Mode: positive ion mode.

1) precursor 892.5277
86.0968  41 C5H12N+, 120.0808  8 C8H10N+, 146.9816  16 C2H5NaO4P+, 184.0728  34, 369.2022  7, 441.2349  7, 583.3621  10, 607.3959  10, 633.4133  12, 647.4638  22, 667.3205  7 C32H53NaO11P+, 691.4540  25, 707.3469  10, 709.4621  93, 771.4530  10, 815.4416  11, 833.4509  100, 892.5215  45
Call: Tentative composition C46H80NNaO12P+. This ion alone may not settle the call. RT = 209 s Energy setting: 25.

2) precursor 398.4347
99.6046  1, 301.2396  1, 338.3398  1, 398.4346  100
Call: Composition C26H56NO+; not identified further. A better scan would help confirm this. RT = 211 s Energy setting: 25.

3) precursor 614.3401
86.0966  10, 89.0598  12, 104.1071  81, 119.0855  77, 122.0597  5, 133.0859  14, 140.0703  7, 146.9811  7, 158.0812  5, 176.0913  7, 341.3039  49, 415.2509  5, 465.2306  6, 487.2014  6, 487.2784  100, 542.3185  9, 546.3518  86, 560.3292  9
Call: By mass alone: 119.0855 C9H11+, 104.1071 C5H14NO+, 89.0598 C4H9O2+, 86.0966 C5H12N+. RT = 212 s Energy setting: 25.

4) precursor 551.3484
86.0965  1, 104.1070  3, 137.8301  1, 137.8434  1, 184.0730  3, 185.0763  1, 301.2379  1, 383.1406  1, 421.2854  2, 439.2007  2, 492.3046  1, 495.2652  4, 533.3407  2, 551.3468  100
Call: Losses from the precursor: H2O to 533.3407. By mass alone: 104.1070 C5H14NO+, 86.0965 C5H12N+. RT = 213 s Energy setting: 25.

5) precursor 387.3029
78.0372  4 C2H8NS+, 81.0699  4 C6H9+, 95.0853  4 C7H11+, 102.0373  9 C4H8NS+, 131.0636  9 C5H11N2S+, 132.0474  16 C5H10NOS+, 137.0596  4 C8H9O2+, 149.0739  70 C5H13N2OS+, 239.2365  20 C16H31O+, 268.2616  9, 301.2190  9 C17H33O2S+ loss of C4H10N2, 310.2731  100, 387.3036  39 C21H43N2O2S+ (precursor)
Call: Ion C21H43N2O2S+, likely [M+H]+ of C21H42N2O2S; structure open. RT = 214 s Energy setting: 25.
Candidates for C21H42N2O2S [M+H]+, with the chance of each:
- CCCCCCCCCCCCCCCC(=O)NCCC(=O)NCCS (in silico) (14%)
- none of these (86%)

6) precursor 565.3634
435.3007  2, 547.3530  2 C29H52N2NaO4S+ loss of H2O, 565.3629  100 C29H54N2NaO5S+ (precursor)
Call: Ion C29H54N2NaO5S+, likely [M+Na]+ of C29H54N2O5S; structure open. Likely class: Fatty Acyls. This ion alone may not settle the call. RT = 216 s Energy setting: 25.

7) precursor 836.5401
86.0968  14 C5H12N+, 184.0730  76 C5H15NO4P+, 653.4745  100 C34H70O9P+, 777.4648  50, 836.5331  31
Call: [M+H]+ of C46H78NO10P; a weak lead is CCCc1oc(CCCCCCCCC(=O)OCC(COP(=O)([O-])OCC[N+](C)(C)C)OC(=O)CCCC=CCC=CCC=CCC=CCCCCCO)c(C)c1C or something close to it. Likely class: Glycerophospholipids. A better scan would help confirm this. RT = 217 s Energy setting: 25.

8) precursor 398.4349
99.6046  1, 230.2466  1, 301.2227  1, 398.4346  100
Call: Composition C26H56NO+; not identified further. A better scan would help confirm this. RT = 218 s Energy setting: 25.

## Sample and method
Species: Mus musculus
Mass spectrometer: Thermo Q Exactive Plus Orbitrap
Sample metadata: treatment: 24 h fasting, no NAC; genotype: wild type; material: liver; method: positive mode, reversed phase C18; chromatography: Reversed phase; ACQUITY UPLC CSH C18 (100 x 2.1mm,1.7um)
Dataset: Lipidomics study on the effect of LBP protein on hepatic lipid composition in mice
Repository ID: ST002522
